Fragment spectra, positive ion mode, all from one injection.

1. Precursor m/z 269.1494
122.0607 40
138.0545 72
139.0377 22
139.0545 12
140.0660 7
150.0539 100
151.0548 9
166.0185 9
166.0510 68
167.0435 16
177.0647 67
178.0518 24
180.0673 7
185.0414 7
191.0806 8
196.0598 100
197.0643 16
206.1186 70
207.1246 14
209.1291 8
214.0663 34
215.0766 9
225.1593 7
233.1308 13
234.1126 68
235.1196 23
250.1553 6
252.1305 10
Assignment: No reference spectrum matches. Tentative formulas, best first: C13H21N2O4+ (72% of fragment height). The first would be C13H20N2O4 as [M+H]+. Assuming C13H21N2O4+: assigned ions: 234.1126 C13H16NO3+, 225.1593 C12H21N2O2+, 209.1291 C11H17N2O2+, 206.1186 C12H16NO2+, 196.0598 C9H10NO4+, 191.0806 C10H11N2O2+, 167.0435 C7H7N2O3+, 166.0510 C8H8NO3+, 150.0539 C8H8NO2+, 139.0545 C11H7+, 139.0377 C7H7O3+, 138.0545 C7H8NO2+, 122.0607 C7H8NO+. Neutral losses: H2O + NH3 to 234.1126. Retention time: 2.4 min.

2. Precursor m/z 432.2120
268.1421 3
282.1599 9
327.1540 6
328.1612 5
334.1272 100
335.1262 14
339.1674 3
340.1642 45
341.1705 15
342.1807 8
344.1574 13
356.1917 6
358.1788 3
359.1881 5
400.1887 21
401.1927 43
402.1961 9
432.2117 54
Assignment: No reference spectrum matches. Tentative formulas, best first: C22H30N3O6+ (96% of fragment height). Neutral losses: CH4O to 400.1887. Retention time: 2.8 min.

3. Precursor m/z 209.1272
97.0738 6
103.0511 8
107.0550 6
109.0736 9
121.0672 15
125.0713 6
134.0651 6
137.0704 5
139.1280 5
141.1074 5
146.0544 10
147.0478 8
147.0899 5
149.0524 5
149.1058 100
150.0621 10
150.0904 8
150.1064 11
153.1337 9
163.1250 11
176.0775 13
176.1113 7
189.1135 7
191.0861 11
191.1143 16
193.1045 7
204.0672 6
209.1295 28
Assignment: Ion formula probably C11H17N2O2+. (p = 0.78). Retention time: 0.7 min.
Annotated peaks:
209.1295 C11H17N2O2+ precursor
150.0904 C9H12NO+
149.1058 C9H13N2+
147.0899 C9H11N2+
137.0704 C7H9N2O+
125.0713 C6H9N2O+
103.0511 C3H7N2O2+

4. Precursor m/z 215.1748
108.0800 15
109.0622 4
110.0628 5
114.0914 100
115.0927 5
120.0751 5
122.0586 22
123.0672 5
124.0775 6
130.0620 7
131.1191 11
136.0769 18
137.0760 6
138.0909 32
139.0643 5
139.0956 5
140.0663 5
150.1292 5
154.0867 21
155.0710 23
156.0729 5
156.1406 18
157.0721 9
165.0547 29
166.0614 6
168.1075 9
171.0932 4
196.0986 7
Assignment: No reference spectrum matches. Tentative formulas, best first: C11H23N2O2+ (30% of fragment height). By mass alone: 131.1191 C6H15N2O+. Retention time: 2.8 min.

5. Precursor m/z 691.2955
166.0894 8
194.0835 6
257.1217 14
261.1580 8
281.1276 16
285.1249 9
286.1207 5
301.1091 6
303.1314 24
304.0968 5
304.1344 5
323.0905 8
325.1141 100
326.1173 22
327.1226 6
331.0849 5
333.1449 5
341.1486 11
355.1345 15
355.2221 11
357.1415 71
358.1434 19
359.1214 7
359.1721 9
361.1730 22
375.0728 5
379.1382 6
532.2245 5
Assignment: Ion formula probably C34H44N4NaO10+. Another ion of the same compound would help confirm this. (p = 0.54). Retention time: 3.8 min.

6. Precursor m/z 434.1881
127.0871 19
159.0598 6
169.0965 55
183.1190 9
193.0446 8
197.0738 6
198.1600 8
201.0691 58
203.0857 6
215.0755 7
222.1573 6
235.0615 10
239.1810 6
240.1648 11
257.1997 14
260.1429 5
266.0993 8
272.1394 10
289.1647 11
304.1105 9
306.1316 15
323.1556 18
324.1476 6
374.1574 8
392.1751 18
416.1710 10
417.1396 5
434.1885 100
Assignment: C17H32N5O4S2+; most likely C17H31N5O4S2 as [M+H]+. No structure assigned. A better scan would help confirm this. (p = 0.81). Retention time: 0.4 min.
Annotated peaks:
434.1885 C17H32N5O4S2+ precursor
392.1751 C15H30N5O3S2+
374.1574 C16H28N3O3S2+
324.1476 C14H22N5O2S+
306.1316 C12H24N3O2S2+
266.0993 C9H20N3O2S2+
260.1429 C11H22N3O2S+
240.1648 C7H22N5O4+
198.1600 C10H20N3O+
197.0738 C9H13N2OS+
183.1190 C11H19S+
169.0965 C8H13N2O2+
159.0598 C6H11N2OS+
127.0871 C6H11N2O+

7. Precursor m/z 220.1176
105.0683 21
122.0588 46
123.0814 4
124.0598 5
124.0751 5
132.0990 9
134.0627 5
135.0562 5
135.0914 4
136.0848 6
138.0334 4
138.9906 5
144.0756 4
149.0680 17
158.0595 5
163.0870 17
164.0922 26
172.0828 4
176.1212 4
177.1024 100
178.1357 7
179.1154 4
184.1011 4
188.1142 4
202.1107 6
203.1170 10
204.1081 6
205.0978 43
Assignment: Ion formula probably C9H18NO5+. A better scan would help confirm this. Much of the strong signal is not assigned to this ion. Retention time: 0.5 min.

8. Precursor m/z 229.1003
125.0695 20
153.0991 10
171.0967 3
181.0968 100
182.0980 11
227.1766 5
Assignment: Ion formula probably C10H17N2O2S+. The call may need more than this one scan. (p = 0.53). Retention time: 2.4 min.
Ranked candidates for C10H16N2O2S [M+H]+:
cyclo(methionylpropyl), CSCCC1NC(=O)C2CCCN2C1=O, p=0.16
other, p=0.84
Annotated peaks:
181.0968 C9H13N2O2+
125.0695 C6H9N2O+

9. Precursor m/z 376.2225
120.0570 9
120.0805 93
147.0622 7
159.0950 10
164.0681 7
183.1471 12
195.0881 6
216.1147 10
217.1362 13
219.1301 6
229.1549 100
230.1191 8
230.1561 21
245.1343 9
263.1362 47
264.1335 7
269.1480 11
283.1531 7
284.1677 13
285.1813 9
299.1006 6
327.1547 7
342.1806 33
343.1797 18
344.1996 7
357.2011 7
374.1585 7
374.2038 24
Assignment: Ion formula probably C20H30N3O4+. (p = 0.65). Retention time: 3.3 min.
Ranked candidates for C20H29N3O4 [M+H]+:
Phe-Pro-Ile, CCC(C)C(NC(=O)C1CCCN1C(=O)C(N)Cc1ccccc1)C(=O)O, p=0.40
CC(C)C(NC(=O)C1CCN(C(=O)C(N)Cc2ccccc2)CC1)C(=O)O, p=0.07
other, p=0.53
Annotated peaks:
344.1996 C19H26N3O3+
342.1806 C19H24N3O3+
285.1813 C14H25N2O4+
269.1480 C13H21N2O4+
264.1335 C13H18N3O3+
263.1362 C14H19N2O3+
245.1343 C19H17+
230.1191 C14H16NO2+
229.1549 C11H21N2O3+
120.0805 C8H10N+

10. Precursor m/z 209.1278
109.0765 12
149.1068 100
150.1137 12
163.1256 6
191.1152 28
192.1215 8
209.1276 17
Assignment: Ion formula probably C11H17N2O2+. A better scan would help confirm this. (p = 0.75). Retention time: 0.8 min.
Annotated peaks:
209.1276 C11H17N2O2+ precursor
149.1068 C9H13N2+
109.0765 C6H9N2+

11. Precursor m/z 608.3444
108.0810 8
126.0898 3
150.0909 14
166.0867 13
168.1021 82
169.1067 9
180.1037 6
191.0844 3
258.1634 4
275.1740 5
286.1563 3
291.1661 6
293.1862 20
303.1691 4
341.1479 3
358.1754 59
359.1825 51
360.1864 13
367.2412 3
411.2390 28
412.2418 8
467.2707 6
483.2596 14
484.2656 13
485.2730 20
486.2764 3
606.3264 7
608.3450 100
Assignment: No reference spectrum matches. No confident formula. By mass alone: 108.0810 C7H10N+. Retention time: 4.0 min.

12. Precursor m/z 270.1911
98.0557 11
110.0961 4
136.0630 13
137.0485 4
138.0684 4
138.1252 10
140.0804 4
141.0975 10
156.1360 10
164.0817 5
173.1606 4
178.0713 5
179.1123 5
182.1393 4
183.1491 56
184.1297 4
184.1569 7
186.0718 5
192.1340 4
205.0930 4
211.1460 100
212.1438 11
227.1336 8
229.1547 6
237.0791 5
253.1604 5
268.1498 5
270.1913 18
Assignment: The ion is C12H24N5O2+. A better scan would help confirm this. Retention time: 0.7 min.

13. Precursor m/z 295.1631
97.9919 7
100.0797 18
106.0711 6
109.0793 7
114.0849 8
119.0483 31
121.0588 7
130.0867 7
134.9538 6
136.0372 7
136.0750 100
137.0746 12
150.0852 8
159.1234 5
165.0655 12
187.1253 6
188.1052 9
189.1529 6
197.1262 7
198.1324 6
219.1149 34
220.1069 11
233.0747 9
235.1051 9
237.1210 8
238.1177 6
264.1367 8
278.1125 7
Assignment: Ion formula probably C15H23N2O4+. Likely class: Carboxylic acids and derivatives. (p = 0.56). Retention time: 1.7 min.
Annotated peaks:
237.1210 C12H17N2O3+
235.1051 C12H15N2O3+
188.1052 C12H14NO+
165.0655 C8H9N2O2+
136.0750 C8H10NO+
130.0867 C6H12NO2+
119.0483 C8H7O+

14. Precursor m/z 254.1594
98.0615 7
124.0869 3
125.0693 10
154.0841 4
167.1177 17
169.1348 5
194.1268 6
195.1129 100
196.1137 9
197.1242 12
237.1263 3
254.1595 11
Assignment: [M+H]+ of C11H19N5O2; a weak lead is Verpacamide A, NC(N)=NCCCC1NC(=O)C2CCCN2C1=O or something close to it. A better scan would help confirm this. (p = 0.53). Retention time: 0.4 min.
Ranked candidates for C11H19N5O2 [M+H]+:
Verpacamide A, NC(N)=NCCCC1NC(=O)C2CCCN2C1=O, p=0.53
other, p=0.47
Annotated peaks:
254.1595 C11H20N5O2+ precursor
195.1129 C10H15N2O2+
194.1268 C10H16N3O+
169.1348 C9H17N2O+
167.1177 C9H15N2O+

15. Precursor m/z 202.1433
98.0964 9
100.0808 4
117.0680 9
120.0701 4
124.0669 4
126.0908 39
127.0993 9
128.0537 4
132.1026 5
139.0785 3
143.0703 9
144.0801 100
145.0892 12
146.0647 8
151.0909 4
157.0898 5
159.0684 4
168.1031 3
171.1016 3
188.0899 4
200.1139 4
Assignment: Ion formula probably C10H20NO3+. Much of the strong signal is not assigned to this ion. Retention time: 3.5 min.

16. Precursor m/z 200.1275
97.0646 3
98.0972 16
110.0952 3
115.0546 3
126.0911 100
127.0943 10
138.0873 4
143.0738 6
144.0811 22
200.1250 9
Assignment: Ion formula probably C10H18NO3+. (p = 0.70). Retention time: 3.5 min.
Annotated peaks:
126.0911 C7H12NO+
98.0972 C6H12N+

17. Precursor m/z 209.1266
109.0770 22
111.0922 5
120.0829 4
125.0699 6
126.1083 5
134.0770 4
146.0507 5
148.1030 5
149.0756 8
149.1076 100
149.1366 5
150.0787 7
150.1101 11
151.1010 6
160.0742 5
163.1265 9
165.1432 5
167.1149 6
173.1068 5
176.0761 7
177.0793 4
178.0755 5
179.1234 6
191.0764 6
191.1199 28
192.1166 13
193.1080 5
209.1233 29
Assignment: Ion formula probably C11H17N2O2+. (p = 0.52). Retention time: 0.7 min.
Annotated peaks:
173.1068 C11H13N2+
160.0742 C10H10NO+
149.1076 C9H13N2+
125.0699 C6H9N2O+
111.0922 C6H11N2+
109.0770 C6H9N2+

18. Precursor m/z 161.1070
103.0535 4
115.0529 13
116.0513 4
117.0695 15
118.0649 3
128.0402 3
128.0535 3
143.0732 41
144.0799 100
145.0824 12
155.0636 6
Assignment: Likely Tryptamine, NCCc1c[nH]c2ccccc12 (C10H12N2, [M+H]+). (p = 0.83). Retention time: 1.2 min.
Ranked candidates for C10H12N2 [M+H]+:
Tryptamine, NCCc1c[nH]c2ccccc12, p=0.83
other, p=0.17
Annotated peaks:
144.0799 C10H10N+
117.0695 C9H9+
115.0529 C9H7+

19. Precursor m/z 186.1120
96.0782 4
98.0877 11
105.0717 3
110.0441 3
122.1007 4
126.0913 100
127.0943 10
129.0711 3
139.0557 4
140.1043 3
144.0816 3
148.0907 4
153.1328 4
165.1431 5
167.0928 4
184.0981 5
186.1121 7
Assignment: C9H16NO3+; most likely C9H15NO3 as [M+H]+. No structure assigned. (p = 0.85). Retention time: 2.9 min.
Annotated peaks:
186.1121 C9H16NO3+ precursor
126.0913 C7H12NO+

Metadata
Source given for the study: animalia
Mass spectrometer: maXis
Preparation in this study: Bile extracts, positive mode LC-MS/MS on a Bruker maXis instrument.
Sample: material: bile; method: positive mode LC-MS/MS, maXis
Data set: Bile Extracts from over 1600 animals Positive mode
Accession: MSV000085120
